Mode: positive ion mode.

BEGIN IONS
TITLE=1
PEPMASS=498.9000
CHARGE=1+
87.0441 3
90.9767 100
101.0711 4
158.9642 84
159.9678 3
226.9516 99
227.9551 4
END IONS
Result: Probably not a sample metabolite as such: salt cluster ion, C7H3O10F6Na6+. Confidence 0.96. RT = 11.7 min

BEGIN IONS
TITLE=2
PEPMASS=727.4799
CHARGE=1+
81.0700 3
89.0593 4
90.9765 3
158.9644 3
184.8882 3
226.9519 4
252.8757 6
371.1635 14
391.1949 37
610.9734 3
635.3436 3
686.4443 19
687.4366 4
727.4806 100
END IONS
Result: Ion formula probably C45H69NaO4P+. This ion alone may not settle the call. RT = 11.7 min

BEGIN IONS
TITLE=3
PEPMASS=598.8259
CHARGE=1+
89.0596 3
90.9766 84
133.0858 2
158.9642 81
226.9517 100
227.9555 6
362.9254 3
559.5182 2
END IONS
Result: Reads as inorganic or metal-containing ion. Confidence 0.80. RT = 11.7 min

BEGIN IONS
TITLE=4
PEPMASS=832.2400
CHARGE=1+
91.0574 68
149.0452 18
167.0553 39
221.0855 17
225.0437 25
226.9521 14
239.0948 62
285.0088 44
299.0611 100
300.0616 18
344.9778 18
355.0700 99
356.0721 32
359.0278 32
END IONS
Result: Reads as siloxane background ion. Confidence 0.95. RT = 11.7 min

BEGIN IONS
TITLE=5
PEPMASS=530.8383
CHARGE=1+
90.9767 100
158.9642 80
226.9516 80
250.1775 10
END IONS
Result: Probably not a sample metabolite as such: salt cluster ion, C5H9O12Cl2Na7K+. Confidence 0.85. RT = 11.8 min

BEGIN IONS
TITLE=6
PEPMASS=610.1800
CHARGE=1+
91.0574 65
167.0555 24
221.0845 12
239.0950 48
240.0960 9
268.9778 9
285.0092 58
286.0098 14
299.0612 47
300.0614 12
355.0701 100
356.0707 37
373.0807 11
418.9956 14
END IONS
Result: Reads as siloxane background ion. Confidence 0.95. RT = 11.8 min

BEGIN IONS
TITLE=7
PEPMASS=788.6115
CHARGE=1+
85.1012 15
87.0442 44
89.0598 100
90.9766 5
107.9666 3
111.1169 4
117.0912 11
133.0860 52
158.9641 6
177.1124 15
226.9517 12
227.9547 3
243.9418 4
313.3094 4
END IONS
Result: Ion C40H86NO13+, likely [M+NH4]+ of C40H82O13; structure open. Confidence 0.78. RT = 11.8 min.
Assigned peaks: 85.1012 = C6H13+ | 87.0442 = C4H7O2+ | 89.0598 = C4H9O2+ | 111.1169 = C8H15+ | 117.0912 = C6H13O2+ | 133.0860 = C6H13O3+ | 177.1124 = C8H17O4+ | 313.3094 = C20H41O2+
Possible structures for C40H82O13 [M+NH4]+ (probability): CCCCCCCCCCCCCCCCOCCOCCOCCOCCOCCOCCOCCOCCOCCOCCOCCOCCO: 45% | CCCCCCCCC(CCCCCC)COCCOCCOCCOCCOCCOCCOCCOCCOCCOCCOCCOCCO: 4% | CCCCCCCCCCCCC(CC)COCCOCCOCCOCCOCCOCCOCCOCCOCCOCCOCCOCCO: 3% | not listed: 48%

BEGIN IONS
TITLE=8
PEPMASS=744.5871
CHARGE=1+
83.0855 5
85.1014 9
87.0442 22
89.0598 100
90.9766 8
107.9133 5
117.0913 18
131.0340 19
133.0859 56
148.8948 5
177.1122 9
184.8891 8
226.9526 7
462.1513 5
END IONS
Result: [M+NH4]+ of C38H78O12; a weak lead is CCCCCCCCCCCCCCCCOCCOCCOCCOCCOCCOCCOCCOCCOCCOCCOCCO or something close to it. Likely class: Organooxygen compounds. Confidence 0.60. RT = 11.8 min.
Assigned peaks: 83.0855 = C6H11+ | 85.1014 = C6H13+ | 87.0442 = C4H7O2+ | 89.0598 = C4H9O2+ | 117.0913 = C6H13O2+ | 131.0340 = C5H7O4+ | 133.0859 = C6H13O3+ | 177.1122 = C8H17O4+
Possible structures for C38H78O12 [M+NH4]+ (probability): CCCCCCCCCCCCCCCCOCCOCCOCCOCCOCCOCCOCCOCCOCCOCCOCCO: 60% | not listed: 40%

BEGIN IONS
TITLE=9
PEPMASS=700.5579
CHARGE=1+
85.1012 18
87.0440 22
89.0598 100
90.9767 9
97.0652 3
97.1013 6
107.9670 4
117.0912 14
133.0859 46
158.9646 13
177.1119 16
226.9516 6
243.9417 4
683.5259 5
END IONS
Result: [M+NH4]+ of C36H74O11; a weak lead is CCCCCCCCCCCCCCCCOCCOCCOCCOCCOCCOCCOCCOCCOCCOCCO or something close to it. Likely class: Organooxygen compounds. Confidence 0.52. RT = 11.8 min.
Assigned peaks: 85.1012 = C6H13+ | 87.0440 = C4H7O2+ | 89.0598 = C4H9O2+ | 97.1013 = C7H13+ | 117.0912 = C6H13O2+ | 133.0859 = C6H13O3+ | 177.1119 = C8H17O4+
Possible structures for C36H74O11 [M+NH4]+ (probability): CCCCCCCCCCCCCCCCOCCOCCOCCOCCOCCOCCOCCOCCOCCOCCO: 52% | not listed: 48%

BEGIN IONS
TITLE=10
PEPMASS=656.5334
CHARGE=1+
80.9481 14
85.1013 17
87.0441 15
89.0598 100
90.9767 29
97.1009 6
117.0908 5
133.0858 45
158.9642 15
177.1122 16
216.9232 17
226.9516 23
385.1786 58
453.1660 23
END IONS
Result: Ion C34H74NO10+, likely [M+NH4]+ of C34H70O10; structure open. A better scan would help confirm this. Confidence 0.75. RT = 11.8 min.
Assigned peaks: 85.1013 = C6H13+ | 87.0441 = C4H7O2+ | 97.1009 = C7H13+ | 117.0908 = C6H13O2+
Possible structures for C34H70O10 [M+NH4]+ (probability): CCCCCCCCCCCCCCCCOCCOCCOCCOCCOCCOCCOCCOCCOCCO: 37% | not listed: 63%

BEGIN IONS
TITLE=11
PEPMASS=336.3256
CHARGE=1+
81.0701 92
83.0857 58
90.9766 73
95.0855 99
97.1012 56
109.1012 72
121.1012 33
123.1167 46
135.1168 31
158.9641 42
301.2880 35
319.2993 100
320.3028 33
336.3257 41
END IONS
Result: Tentatively the lipid FA 22:2 amide (C22H41NO, [M+H]+). Confidence 0.74. RT = 11.9 min.
Assigned peaks: 81.0701 = C6H9+ | 83.0857 = C6H11+ | 95.0855 = C7H11+ | 97.1012 = C7H13+ | 109.1012 = C8H13+ | 121.1012 = C9H13+ | 123.1167 = C9H15+ | 135.1168 = C10H15+ | 301.2880 = C22H37+ (H2O + NH3 lost) | 319.2993 = C22H39O+ (NH3 lost) | 336.3257 = C22H42NO+ precursor

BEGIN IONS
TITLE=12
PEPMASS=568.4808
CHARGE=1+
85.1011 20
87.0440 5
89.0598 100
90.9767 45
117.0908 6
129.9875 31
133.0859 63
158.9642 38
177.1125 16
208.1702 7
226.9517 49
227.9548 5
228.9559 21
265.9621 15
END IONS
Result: [M+NH4]+ of C30H62O8; a weak lead is CCCCCCCCCCCCCCCCOCCOCCOCCOCCOCCOCCOCCO or something close to it. Some main peaks are unassigned, so the spectrum may be mixed. RT = 11.9 min

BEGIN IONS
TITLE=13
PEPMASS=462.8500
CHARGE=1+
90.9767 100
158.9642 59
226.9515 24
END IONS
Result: Probably not a sample metabolite as such: salt cluster ion, C4H8O10Cl2Na6K+. Confidence 0.87. RT = 11.9 min

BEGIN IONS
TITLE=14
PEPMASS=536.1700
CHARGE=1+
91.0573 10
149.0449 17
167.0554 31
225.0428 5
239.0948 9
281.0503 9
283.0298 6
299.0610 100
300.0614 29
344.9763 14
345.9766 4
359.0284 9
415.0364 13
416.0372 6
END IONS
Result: Reads as siloxane background ion. Confidence 0.95. RT = 11.9 min

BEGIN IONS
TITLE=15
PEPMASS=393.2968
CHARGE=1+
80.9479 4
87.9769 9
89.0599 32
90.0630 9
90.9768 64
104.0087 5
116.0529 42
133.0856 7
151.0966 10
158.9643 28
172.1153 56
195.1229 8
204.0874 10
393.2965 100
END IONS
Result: Ion formula probably C22H42NaO4+. The call may need more than this one scan. Some main peaks are unassigned, so the spectrum may be mixed. RT = 11.9 min

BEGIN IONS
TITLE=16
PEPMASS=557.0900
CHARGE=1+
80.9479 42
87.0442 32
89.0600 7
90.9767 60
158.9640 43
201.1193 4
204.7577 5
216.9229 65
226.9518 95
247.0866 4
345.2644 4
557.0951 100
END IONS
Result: Reads as inorganic or metal-containing ion. Confidence 0.80. RT = 11.9 min

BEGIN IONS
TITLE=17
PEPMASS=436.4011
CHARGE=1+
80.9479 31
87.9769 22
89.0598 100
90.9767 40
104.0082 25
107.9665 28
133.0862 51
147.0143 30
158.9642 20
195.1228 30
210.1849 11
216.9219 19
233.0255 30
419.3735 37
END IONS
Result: The ion is C24H54NO5+. A better scan would help confirm this. RT = 11.9 min

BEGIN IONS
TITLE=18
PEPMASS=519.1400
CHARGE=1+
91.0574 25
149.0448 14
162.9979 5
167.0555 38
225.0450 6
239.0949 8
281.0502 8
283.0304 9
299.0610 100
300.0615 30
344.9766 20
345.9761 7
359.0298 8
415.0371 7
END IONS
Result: Reads as siloxane background ion. Confidence 0.95. RT = 11.9 min

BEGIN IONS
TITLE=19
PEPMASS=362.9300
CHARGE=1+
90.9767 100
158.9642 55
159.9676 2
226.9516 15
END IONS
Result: Probably not a sample metabolite as such: salt cluster ion, C2H9O10SNa6+. Confidence 0.97. RT = 11.9 min

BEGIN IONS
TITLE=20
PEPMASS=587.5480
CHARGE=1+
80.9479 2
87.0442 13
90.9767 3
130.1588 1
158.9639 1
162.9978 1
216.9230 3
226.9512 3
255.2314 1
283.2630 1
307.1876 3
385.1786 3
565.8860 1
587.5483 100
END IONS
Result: Fragments with one fitting formula: 130.1588 C8H20N+, 87.0442 C4H7O2+. RT = 11.9 min

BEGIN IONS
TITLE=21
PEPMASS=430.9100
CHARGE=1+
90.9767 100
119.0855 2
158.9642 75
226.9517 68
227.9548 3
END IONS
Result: Reads as inorganic or metal-containing ion. Confidence 0.80. RT = 12.0 min

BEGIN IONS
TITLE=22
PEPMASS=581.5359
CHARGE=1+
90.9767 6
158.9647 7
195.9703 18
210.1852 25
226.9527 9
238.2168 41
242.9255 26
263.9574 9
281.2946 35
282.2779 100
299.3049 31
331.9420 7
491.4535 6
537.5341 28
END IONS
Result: Tentative formulas, best first: C34H69N4O3+, score 0.28. RT = 12.1 min

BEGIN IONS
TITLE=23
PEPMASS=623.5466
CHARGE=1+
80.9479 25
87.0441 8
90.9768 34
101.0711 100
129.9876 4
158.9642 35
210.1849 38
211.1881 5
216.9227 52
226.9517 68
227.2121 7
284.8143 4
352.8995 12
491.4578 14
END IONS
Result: Fragments with one fitting formula: 101.0711 C4H9N2O+, 87.0441 C4H7O2+. RT = 12.1 min

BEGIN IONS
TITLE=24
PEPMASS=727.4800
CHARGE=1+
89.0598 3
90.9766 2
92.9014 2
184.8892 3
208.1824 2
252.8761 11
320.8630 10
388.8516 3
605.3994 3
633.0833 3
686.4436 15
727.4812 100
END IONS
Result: Ion formula probably C45H69NaO4P+. This ion alone may not settle the call. RT = 12.1 min

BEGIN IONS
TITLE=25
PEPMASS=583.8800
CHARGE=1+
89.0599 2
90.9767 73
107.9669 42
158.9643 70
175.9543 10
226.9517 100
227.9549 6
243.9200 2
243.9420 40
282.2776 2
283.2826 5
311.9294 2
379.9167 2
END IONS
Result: Reads as inorganic or metal-containing ion. Confidence 0.80. RT = 12.1 min

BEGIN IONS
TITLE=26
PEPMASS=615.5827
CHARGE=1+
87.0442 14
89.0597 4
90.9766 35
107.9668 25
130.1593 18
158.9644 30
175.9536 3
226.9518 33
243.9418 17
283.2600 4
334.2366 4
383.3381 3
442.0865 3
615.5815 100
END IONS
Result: Reads as inorganic or metal-containing ion. Confidence 0.80. RT = 12.1 min

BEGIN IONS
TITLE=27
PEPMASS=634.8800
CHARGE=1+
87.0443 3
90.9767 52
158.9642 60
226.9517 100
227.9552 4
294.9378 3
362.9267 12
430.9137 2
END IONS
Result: Reads as inorganic or metal-containing ion. Confidence 0.80. RT = 12.1 min

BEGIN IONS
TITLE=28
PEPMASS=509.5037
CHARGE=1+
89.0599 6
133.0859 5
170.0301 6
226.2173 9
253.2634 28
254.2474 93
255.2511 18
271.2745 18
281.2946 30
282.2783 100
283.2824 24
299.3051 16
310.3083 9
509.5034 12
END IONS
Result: [M+H]+ of C32H64N2O2; probably N-[2-(tetradecanoylamino)ethyl]hexadecanamide, CCCCCCCCCCCCCCCC(=O)NCCNC(=O)CCCCCCCCCCCCC or a near isomer. Confidence 0.78. RT = 12.2 min.
Assigned peaks: 226.2173 = C14H28NO+ | 253.2634 = C16H33N2+ | 254.2474 = C16H32NO+ | 271.2745 = C16H35N2O+ | 281.2946 = C18H37N2+ | 282.2783 = C18H36NO+ | 299.3051 = C18H39N2O+ | 509.5034 = C32H65N2O2+ precursor
Possible structures for C32H64N2O2 [M+H]+ (probability): N-[2-(tetradecanoylamino)ethyl]hexadecanamide, CCCCCCCCCCCCCCCC(=O)NCCNC(=O)CCCCCCCCCCCCC: 78% | not listed: 22%

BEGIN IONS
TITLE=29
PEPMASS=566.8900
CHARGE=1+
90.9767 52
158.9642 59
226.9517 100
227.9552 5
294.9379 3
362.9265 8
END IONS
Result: Reads as inorganic or metal-containing ion. Confidence 0.80. RT = 12.2 min

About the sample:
Instrument: Q Exactive
This injection: run type: blank; method: positive mode
Data set: Marine DOM Hawaii K-Bay Survey
Tags: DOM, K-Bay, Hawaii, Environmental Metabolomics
